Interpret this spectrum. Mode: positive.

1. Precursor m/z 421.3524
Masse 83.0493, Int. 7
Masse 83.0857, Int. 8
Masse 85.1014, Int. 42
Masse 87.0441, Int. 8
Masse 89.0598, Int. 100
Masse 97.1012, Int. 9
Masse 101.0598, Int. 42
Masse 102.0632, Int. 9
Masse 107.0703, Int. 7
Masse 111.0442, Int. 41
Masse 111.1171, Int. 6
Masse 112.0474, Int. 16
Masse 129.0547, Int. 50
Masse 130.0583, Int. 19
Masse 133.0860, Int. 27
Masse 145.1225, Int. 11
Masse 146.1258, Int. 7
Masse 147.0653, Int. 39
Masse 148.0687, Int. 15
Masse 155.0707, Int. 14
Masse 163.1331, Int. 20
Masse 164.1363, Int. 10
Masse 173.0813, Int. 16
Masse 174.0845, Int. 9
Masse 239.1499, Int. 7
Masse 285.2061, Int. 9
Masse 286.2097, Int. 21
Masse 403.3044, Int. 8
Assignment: Best ion formula, uncertain: C23H49O6+. It comes off at 11.2 min.
Assigned peaks: m/z 239.1499 C10H23O6+ | m/z 173.0813 C8H13O4+ | m/z 163.1331 C8H19O3+ | m/z 155.0707 C8H11O3+ | m/z 147.0653 C6H11O4+ | m/z 145.1225 C8H17O2+ | m/z 129.0547 C6H9O3+ | m/z 111.1171 C8H15+ | m/z 111.0442 C6H7O2+ | m/z 107.0703 C4H11O3+ | m/z 101.0598 C5H9O2+ | m/z 97.1012 C7H13+ | m/z 87.0441 C4H7O2+ | m/z 85.1014 C6H13+ | m/z 83.0857 C6H11+ | m/z 83.0493 C5H7O+

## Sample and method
Source given for the study: environmental samples
Mass spectrometer: Q Exactive
Study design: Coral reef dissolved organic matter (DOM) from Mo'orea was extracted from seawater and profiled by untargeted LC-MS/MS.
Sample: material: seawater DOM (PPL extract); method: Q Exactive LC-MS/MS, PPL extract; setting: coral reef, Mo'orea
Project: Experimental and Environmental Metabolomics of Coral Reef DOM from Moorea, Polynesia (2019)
